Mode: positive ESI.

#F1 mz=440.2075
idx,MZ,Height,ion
1,70.0660,0.077,C4H8N+
2,72.0815,0.032,C4H10N+
3,84.0450,0.023,C4H6NO+
4,84.0815,0.021,C5H10N+
5,85.0654,0.030,C5H9O+
6,86.0609,0.028,C4H8NO+
7,86.0969,0.089,C5H12N+
8,101.0602,0.026,C5H9O2+
9,107.0497,0.152,C7H7O+
10,119.0493,0.023,C8H7O+
11,120.0808,0.038,C8H10N+
12,136.0756,0.030,C8H10NO+
13,147.0443,0.447,C9H7O2+
14,150.0551,0.046,C8H8NO2+
15,164.0712,0.026,C9H10NO2+
16,166.0869,0.026,C9H12NO2+
17,192.1032,0.023,C11H14NO2+
18,216.1009,0.023,
19,259.1441,0.046,
20,271.1437,0.020,
21,272.1534,0.024,
22,274.1426,0.021,
23,294.1692,0.094,
24,317.1505,0.039,
25,320.1495,0.026,C17H22NO5+ (loss of C8H8O)
26,376.1905,0.025,C24H26NO3+ (loss of CH2O2 + H2O)
27,394.2028,0.039,C24H28NO4+ (loss of CH2O2)
28,440.2074,1.000,precursor
Assignment: Tentative composition C25H30NO6+. Confidence 0.80. Retention 2.9 min.

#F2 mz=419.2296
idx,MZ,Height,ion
1,70.0659,0.124,C4H8N+
2,72.0818,0.075,C4H10N+
3,74.0608,0.141,C3H8NO+
4,86.0970,0.209,C5H12N+
5,120.0817,0.090,C8H10N+
6,130.0654,0.531,C9H8N+
7,132.0809,0.194,C9H10N+
8,132.1026,0.080,C6H14NO2+
9,144.0813,0.063,C10H10N+
10,159.0919,1.000,C10H11N2+
11,170.0605,0.257,C11H8NO+
12,170.0968,0.167,C12H12N+
13,171.0932,0.062,
14,187.0873,0.097,C11H11N2O+
15,197.1087,0.079,C13H13N2+
16,197.1298,0.076,C10H17N2O2+
17,198.0916,0.051,C13H12NO+
18,215.1191,0.107,C13H15N2O+
19,216.1145,0.093,C12H14N3O+
20,233.1498,0.177,C10H21N2O4+ (loss of C11H10N2O)
21,242.1289,0.143,C14H16N3O+ (loss of C7H15NO4)
22,243.1138,0.087,C14H15N2O2+ (loss of C7H16N2O3)
23,243.1355,0.062,C11H19N2O4+ (loss of C10H12N2O)
24,260.1402,0.167,C14H18N3O2+ (loss of C7H13NO3)
25,271.1079,0.208,C15H15N2O3+ (loss of C6H16N2O2)
26,288.1353,0.187,C15H18N3O3+ (loss of C6H13NO2)
27,374.2092,0.071,C20H28N3O4+ (loss of CH3NO)
28,402.2029,0.105,C21H28N3O5+ (loss of NH3)
Assignment: Tentatively CC(C)CC(NC(=O)C(NC(=O)C(N)Cc1c[nH]c2ccccc12)C(C)O)C(=O)O or a related isomer (C21H30N4O5, [M+H]+). Confidence 0.52. Retention 2.9 min.
Chance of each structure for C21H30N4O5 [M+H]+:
- CC(C)CC(NC(=O)C(NC(=O)C(N)Cc1c[nH]c2ccccc12)C(C)O)C(=O)O (0.36)
- CCC(C)C(NC(=O)C(NC(=O)C(N)Cc1c[nH]c2ccccc12)C(C)O)C(=O)O (0.07)
- something else (0.57)

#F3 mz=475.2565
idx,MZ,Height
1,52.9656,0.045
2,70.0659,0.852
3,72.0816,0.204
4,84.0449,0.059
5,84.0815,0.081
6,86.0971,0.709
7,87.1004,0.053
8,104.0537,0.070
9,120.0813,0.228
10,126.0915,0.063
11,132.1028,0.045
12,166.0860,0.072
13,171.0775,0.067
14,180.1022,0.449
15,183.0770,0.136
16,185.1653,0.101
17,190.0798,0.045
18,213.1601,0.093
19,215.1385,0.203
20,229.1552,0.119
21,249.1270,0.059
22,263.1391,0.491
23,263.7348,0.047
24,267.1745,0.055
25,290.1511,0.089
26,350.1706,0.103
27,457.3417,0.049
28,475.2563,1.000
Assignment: Low-mass fragments fit 171.0775 C7H11N2O3+, 132.1028 C6H14NO2+, 126.0915 C7H12NO+, 120.0813 C8H10N+, 86.0971 C5H12N+, 84.0815 C5H10N+, 84.0449 C4H6NO+, 72.0816 C4H10N+, 70.0659 C4H8N+. Formula: undetermined. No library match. Retention 2.9 min.

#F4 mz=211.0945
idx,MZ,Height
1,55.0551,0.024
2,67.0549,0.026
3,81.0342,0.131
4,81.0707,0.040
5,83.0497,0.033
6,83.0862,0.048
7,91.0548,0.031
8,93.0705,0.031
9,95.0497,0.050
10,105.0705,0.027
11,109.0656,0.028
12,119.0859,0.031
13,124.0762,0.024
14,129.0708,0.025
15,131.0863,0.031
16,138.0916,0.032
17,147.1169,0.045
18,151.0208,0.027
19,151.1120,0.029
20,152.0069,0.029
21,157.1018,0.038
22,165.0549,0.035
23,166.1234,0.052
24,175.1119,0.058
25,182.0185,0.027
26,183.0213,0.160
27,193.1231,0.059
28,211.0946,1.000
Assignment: Tentative composition C9H16NaO4+. Retention 2.9 min.

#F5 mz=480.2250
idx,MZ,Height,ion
1,70.0658,0.280,C4H8N+
2,72.0816,0.206,C4H10N+
3,83.0612,0.180,C4H7N2+
4,84.0452,0.137,C4H6NO+
5,84.0813,0.122,C5H10N+
6,86.0971,0.474,C5H12N+
7,120.0812,1.000,C8H10N+
8,126.0910,0.078,C7H12NO+
9,130.0654,0.321,C9H8N+
10,132.0810,0.228,C9H10N+
11,144.0814,0.100,C10H10N+
12,156.0770,0.132,C6H10N3O2+
13,159.0921,0.269,C10H11N2+
14,166.0864,0.997,C9H12NO2+
15,180.1024,0.116,C10H14NO2+
16,187.0874,0.136,C11H11N2O+
17,225.1030,0.137,C14H13N2O+
18,252.1132,0.192,C15H14N3O+
19,253.0972,0.111,C15H13N2O2+
20,269.1399,0.792,
21,270.1239,0.595,C15H16N3O2+
22,280.1071,0.118,C13H16N2O5+•
23,287.1494,0.204,C12H21N3O5+•
24,297.1361,0.357,C16H17N4O2+ (loss of C9H13NO3)
25,298.1181,0.202,
26,315.1474,0.139,
27,335.1383,0.093,
28,462.2147,0.276,C25H28N5O4+ (loss of H2O)
Assignment: Likely formula C25H29N5O5 ([M+H]+, ion C25H30N5O5+). Confidence 0.76. Retention 3.0 min.
Chance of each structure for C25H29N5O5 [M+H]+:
- NC(=O)CCC(N)C(=O)NC(Cc1c[nH]c2ccccc12)C(=O)NC(Cc1ccccc1)C(=O)O (0.15)
- NC(=O)CCC(NC(=O)C(N)Cc1c[nH]c2ccccc12)C(=O)NC(Cc1ccccc1)C(=O)O (0.11)
- something else (0.74)

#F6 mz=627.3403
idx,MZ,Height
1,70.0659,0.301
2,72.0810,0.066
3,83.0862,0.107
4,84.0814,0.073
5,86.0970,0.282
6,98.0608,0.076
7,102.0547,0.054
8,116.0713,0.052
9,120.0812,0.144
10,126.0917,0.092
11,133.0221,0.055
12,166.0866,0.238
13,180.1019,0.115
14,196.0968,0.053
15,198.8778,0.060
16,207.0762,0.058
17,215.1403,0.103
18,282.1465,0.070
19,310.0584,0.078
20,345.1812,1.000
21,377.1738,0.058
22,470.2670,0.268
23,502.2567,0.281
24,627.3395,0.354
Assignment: Low-mass fragments fit 126.0917 C7H12NO+, 120.0812 C8H10N+, 116.0713 C5H10NO2+, 102.0547 C4H8NO2+, 98.0608 C5H8NO+, 86.0970 C5H12N+, 84.0814 C5H10N+, 83.0862 C6H11+, 72.0810 C4H10N+, 70.0659 C4H8N+. Formula: undetermined. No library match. Retention 3.0 min.

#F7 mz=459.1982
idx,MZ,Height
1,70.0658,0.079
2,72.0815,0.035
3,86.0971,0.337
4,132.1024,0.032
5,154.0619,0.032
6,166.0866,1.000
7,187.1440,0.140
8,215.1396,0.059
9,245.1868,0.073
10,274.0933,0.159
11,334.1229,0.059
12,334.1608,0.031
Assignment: Low-mass fragments fit 86.0971 C5H12N+, 70.0658 C4H8N+. Formula candidates: C20H31N2O10+, score 0.39. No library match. Retention 3.0 min.

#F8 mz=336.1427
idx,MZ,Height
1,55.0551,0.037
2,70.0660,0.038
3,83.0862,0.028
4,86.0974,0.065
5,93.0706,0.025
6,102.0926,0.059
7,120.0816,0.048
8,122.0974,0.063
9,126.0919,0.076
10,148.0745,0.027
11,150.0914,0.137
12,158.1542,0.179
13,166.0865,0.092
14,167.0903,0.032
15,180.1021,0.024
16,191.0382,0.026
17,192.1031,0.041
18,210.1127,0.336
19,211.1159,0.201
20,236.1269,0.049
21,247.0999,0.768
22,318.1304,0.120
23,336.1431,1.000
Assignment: Ion formula C15H23NNaO6+; adduct and structure open. This ion alone may not settle the call. Retention 3.0 min.

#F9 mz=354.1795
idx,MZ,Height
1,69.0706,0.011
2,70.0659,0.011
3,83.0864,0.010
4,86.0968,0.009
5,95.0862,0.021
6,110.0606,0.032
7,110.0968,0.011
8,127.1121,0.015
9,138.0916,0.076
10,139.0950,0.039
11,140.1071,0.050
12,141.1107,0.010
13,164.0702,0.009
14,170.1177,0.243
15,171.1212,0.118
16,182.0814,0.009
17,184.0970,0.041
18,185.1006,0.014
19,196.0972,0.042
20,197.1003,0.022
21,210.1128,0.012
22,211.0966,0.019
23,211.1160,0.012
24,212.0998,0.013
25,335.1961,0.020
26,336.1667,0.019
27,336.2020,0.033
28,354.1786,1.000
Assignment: Low-mass fragments fit 140.1071 C8H14NO+, 138.0916 C8H12NO+, 127.1121 C8H15O+, 110.0606 C6H8NO+, 95.0862 C7H11+. Formula: undetermined. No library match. Retention 3.0 min.

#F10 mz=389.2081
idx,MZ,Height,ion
1,56.0503,0.038,
2,61.0079,0.036,
3,70.0659,0.183,C4H8N+
4,71.0690,0.046,
5,72.0814,0.051,C4H10N+
6,74.0209,0.037,
7,83.0861,0.065,C6H11+
8,84.0813,0.129,C5H10N+
9,86.0972,0.160,C5H12N+
10,107.0180,0.049,
11,111.0558,0.281,C5H7N2O+
12,120.0812,0.081,C8H10N+
13,126.0920,0.090,C7H12NO+
14,133.0651,0.049,C9H9O+
15,134.0965,0.041,C9H12N+
16,135.0810,0.116,C9H11O+
17,157.0610,1.000,C6H9N2O3+
18,298.3134,0.040,
19,389.2104,0.314,precursor
Assignment: Tentative composition C21H29N2O5+. Confidence 0.80. Retention 3.0 min.

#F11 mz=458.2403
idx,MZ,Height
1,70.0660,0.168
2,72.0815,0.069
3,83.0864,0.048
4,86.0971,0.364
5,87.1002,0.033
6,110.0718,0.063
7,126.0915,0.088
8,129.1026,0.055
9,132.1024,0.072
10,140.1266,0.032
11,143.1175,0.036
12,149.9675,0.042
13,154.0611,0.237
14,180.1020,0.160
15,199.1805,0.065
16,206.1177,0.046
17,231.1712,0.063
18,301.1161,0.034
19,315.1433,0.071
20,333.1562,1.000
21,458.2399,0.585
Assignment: Low-mass fragments fit 154.0611 C6H8N3O2+, 132.1024 C6H14NO2+, 129.1026 C6H13N2O+, 126.0915 C7H12NO+, 110.0718 C5H8N3+, 86.0971 C5H12N+, 72.0815 C4H10N+, 70.0660 C4H8N+. Formula candidates: C23H32N5O5+, score 0.30. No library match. Retention 3.0 min.

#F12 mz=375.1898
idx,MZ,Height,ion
1,70.0659,0.041,C4H8N+
2,84.0815,0.020,
3,86.0973,0.053,C5H12N+
4,120.0813,0.026,
5,164.0689,0.035,C7H11NNaO2+
6,178.0841,0.678,C8H13NNaO2+ (loss of C10H15NO3)
7,192.1003,0.040,C9H15NNaO2+ (loss of C9H13NO3)
8,193.1080,0.043,C8H17O5+ (loss of C10H11N2Na)
9,194.0825,0.027,
10,194.1156,0.191,C9H17NNaO2+ (loss of C9H11NO3)
11,204.0643,0.025,
12,205.0713,0.338,C9H12NNaO3+•
13,206.0795,0.049,C9H13NNaO3+ (loss of C9H15NO2)
14,208.0962,0.021,
15,232.0956,0.021,
16,310.0683,0.023,
17,375.1895,1.000,precursor
Assignment: Tentative composition C18H28N2NaO5+. Confidence 0.66. Retention 3.0 min.

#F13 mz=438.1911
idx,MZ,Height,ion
1,51.8933,0.037,
2,55.0552,0.048,C4H7+
3,70.0659,0.182,C4H8N+
4,72.0817,0.094,C4H10N+
5,83.0864,0.056,C6H11+
6,84.0450,0.067,C4H6NO+
7,85.0655,0.047,C5H9O+
8,86.0972,0.296,C5H12N+
9,107.0499,0.126,C7H7O+
10,110.0718,0.047,
11,120.0808,0.068,C8H10N+
12,122.0598,0.066,C7H8NO+
13,135.0307,0.051,
14,136.0762,0.050,C8H10NO+
15,147.0442,0.316,C9H7O2+
16,180.1017,0.140,C10H14NO2+
17,204.1028,0.185,C12H14NO2+
18,225.0909,0.056,C15H13O2+
19,256.1093,0.062,C16H16O3+•
20,314.0871,0.052,
21,392.1838,0.059,
22,438.1917,1.000,precursor
Assignment: Tentative composition C25H28NO6+. Confidence 0.75. Retention 3.0 min.

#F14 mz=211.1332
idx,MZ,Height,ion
1,55.0187,0.057,C3H3O+ (loss of C9H16O2)
2,55.0550,0.064,C4H7+ (loss of C8H12O3)
3,67.0550,0.200,C5H7+ (loss of C7H12O3)
4,69.0707,0.104,C5H9+ (loss of C7H10O3)
5,79.0549,0.108,C6H7+ (loss of C6H12O3)
6,81.0706,0.602,C6H9+ (loss of C6H10O3)
7,83.0499,0.079,C5H7O+ (loss of C7H12O2)
8,83.0861,0.087,C6H11+ (loss of C6H8O3)
9,85.0655,0.062,C5H9O+ (loss of C7H10O2)
10,91.0548,0.263,C7H7+ (loss of C5H12O3)
11,93.0705,0.143,C7H9+ (loss of C5H10O3)
12,95.0496,0.080,C6H7O+ (loss of C6H12O2)
13,95.0861,0.092,C7H11+ (loss of C5H8O3)
14,97.0653,0.162,C6H9O+ (loss of C6H10O2)
15,105.0703,0.392,C8H9+ (loss of C4H10O3)
16,107.0858,0.104,C8H11+ (loss of C4H8O3)
17,109.0651,0.116,C7H9O+ (loss of C5H10O2)
18,119.0859,0.386,C9H11+ (loss of C3H8O3)
19,121.1016,0.238,C9H13+ (loss of C3H6O3)
20,123.1171,0.340,C9H15+ (loss of C3H4O3)
21,129.0702,0.103,C10H9+ (loss of C2H10O3)
22,133.1014,0.135,C10H13+ (loss of C2H6O3)
23,147.1170,1.000,C11H15+ (loss of CH2O2 + H2O)
24,157.1013,0.307,C12H13+ (loss of 3 H2O)
25,165.1276,0.264,C11H17O+ (loss of CH2O2)
26,175.1120,0.302,C12H15O+ (loss of 2 H2O)
27,193.1222,0.074,C12H17O2+ (loss of H2O)
28,211.1335,0.068,precursor
Assignment: Tentatively the lipid FA 12:2;O2 (C12H20O4, [M+H-H2O]+). Confidence 0.51. Retention 3.0 min.

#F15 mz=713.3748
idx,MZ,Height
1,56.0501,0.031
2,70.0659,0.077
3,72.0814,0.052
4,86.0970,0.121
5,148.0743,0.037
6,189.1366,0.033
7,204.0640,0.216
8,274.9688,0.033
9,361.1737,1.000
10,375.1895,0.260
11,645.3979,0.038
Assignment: Low-mass fragments fit 86.0970 C5H12N+, 72.0814 C4H10N+, 70.0659 C4H8N+. Formula: undetermined. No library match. Retention 3.1 min.

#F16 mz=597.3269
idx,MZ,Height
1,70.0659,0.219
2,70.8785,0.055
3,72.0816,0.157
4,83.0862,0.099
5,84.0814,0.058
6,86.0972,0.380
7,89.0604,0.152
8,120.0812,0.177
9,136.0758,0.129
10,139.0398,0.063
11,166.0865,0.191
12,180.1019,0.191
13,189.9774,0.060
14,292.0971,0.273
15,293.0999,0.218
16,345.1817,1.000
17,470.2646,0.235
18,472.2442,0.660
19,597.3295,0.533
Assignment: Low-mass fragments fit 139.0398 C7H7O3+, 136.0758 C8H10NO+, 120.0812 C8H10N+, 89.0604 C4H9O2+, 86.0972 C5H12N+, 84.0814 C5H10N+, 83.0862 C6H11+, 72.0816 C4H10N+, 70.0659 C4H8N+. Formula: undetermined. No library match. Retention 3.1 min.

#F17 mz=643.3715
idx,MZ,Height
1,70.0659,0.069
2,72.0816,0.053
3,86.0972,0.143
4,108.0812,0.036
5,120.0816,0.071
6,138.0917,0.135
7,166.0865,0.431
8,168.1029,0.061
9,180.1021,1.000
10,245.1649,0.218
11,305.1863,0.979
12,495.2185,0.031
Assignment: Low-mass fragments fit 168.1029 C9H14NO2+, 138.0917 C8H12NO+, 120.0816 C8H10N+, 86.0972 C5H12N+, 72.0816 C4H10N+, 70.0659 C4H8N+. Formula: undetermined. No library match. Retention 3.1 min.

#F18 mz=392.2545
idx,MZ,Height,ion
1,86.0971,1.000,C5H12N+
2,120.0812,0.987,C8H10N+
3,132.1023,0.032,
4,149.0241,0.033,
5,199.1807,0.137,C11H23N2O+ (loss of C10H11NO3)
6,227.1758,0.054,C12H23N2O2+ (loss of C9H11NO2)
7,233.1651,0.719,C14H21N2O+ (loss of C7H13NO3)
8,245.1865,0.041,C12H25N2O3+ (loss of C9H9NO)
9,261.1595,0.188,
10,279.1714,0.058,C15H23N2O3+ (loss of C6H11NO)
Assignment: Tentatively Leu-Phe-Ile, CCC(C)C(NC(=O)C(Cc1ccccc1)NC(=O)C(N)CC(C)C)C(=O)O or a related isomer (C21H33N3O4, [M+H]+). Likely class: Polypeptides. Confidence 0.53. Retention 3.1 min.
Chance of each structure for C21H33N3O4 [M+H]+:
- Ile-Phe-Ile, CCC(C)C(N)C(=O)NC(Cc1ccccc1)C(=O)NC(C(=O)O)C(C)CC (0.09)
- Leu-Phe-Ile, CCC(C)C(NC(=O)C(Cc1ccccc1)NC(=O)C(N)CC(C)C)C(=O)O (0.07)
- Leu-Phe-Leu, CC(C)CC(N)C(=O)NC(Cc1ccccc1)C(=O)NC(CC(C)C)C(=O)O (0.05)
- Ile-Phe-Leu, CCC(C)C(N)C(=O)NC(Cc1ccccc1)C(=O)NC(CC(C)C)C(=O)O (0.03)
- something else (0.76)

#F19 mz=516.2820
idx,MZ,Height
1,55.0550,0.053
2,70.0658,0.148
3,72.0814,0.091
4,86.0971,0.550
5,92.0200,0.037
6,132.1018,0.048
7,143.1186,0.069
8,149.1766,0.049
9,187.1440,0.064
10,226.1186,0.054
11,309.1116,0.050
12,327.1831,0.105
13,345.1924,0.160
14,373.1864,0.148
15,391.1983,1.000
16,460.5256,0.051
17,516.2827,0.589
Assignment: Low-mass fragments fit 143.1186 C7H15N2O+, 86.0971 C5H12N+, 72.0814 C4H10N+, 70.0658 C4H8N+, 55.0550 C4H7+. Formula candidates: C26H38N5O6+, score 0.12. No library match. Retention 3.1 min.

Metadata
Organism or sample type: Homo sapiens
Acquired on: Q Exactive
Material: feces
Extract: methanol-water (1:1)
Treatment: anti-inflammatory diet
Method: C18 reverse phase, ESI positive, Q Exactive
Clinical group: rheumatoid arthritis
Time: visit T3
Study: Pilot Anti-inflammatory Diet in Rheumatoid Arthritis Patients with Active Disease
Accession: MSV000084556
